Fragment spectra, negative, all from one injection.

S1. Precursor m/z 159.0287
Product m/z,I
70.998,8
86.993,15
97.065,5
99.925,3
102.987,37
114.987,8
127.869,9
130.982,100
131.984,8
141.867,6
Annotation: Ion formula probably C6H7O5-. This spectrum alone may not be enough to confirm it. Much of the strong signal is not assigned to this ion. The spectrum may be mixed. Elutes at 3.4 min. Energy setting: 40.

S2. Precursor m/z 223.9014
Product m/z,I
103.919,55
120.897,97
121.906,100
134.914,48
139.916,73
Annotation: Likely inorganic or metal-containing ion. Confidence 0.65. Elutes at 3.4 min. Energy setting: 40.

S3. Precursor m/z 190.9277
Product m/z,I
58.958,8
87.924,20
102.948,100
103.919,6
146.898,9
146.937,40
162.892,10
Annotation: Likely inorganic or metal-containing ion. Confidence 0.80. Elutes at 3.1 min. Energy setting: 40.

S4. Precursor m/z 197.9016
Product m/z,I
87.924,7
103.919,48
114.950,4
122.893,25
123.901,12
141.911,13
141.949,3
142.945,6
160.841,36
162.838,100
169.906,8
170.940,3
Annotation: Likely inorganic or metal-containing ion. Confidence 0.80. Elutes at 3.5 min. Energy setting: 40.

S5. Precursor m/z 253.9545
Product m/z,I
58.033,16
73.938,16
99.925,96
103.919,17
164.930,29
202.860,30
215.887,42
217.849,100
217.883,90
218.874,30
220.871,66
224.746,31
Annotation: Likely inorganic or metal-containing ion. Confidence 0.80. The spectrum may be mixed. Elutes at 3.7 min. Energy setting: 40.

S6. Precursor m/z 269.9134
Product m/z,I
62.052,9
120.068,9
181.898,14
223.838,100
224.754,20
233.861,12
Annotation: Likely inorganic or metal-containing ion. Confidence 0.65. The spectrum may be mixed. Elutes at 3.6 min. Energy setting: 40.

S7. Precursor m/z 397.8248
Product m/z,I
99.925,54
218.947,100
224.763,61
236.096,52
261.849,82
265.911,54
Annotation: Likely inorganic or metal-containing ion. Confidence 0.65. Elutes at 3.3 min. Energy setting: 40.

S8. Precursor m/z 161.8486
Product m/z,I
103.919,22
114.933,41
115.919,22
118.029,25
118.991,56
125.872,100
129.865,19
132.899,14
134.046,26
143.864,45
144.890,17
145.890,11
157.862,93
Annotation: Likely inorganic or metal-containing ion. Confidence 0.80. The spectrum may be mixed. Elutes at 3.6 min. Energy setting: 40.

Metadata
Source: Edwardsiella tarda
Acquired on: Agilent 6470A
Preparation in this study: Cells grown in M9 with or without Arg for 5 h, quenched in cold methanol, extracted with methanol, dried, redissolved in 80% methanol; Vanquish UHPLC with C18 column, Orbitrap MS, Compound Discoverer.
Material: Bacterial cells
Time: 5 h
Treatment: control (no arginine)
Medium: M9 minimal medium
Strain: ATCC 15947
Title: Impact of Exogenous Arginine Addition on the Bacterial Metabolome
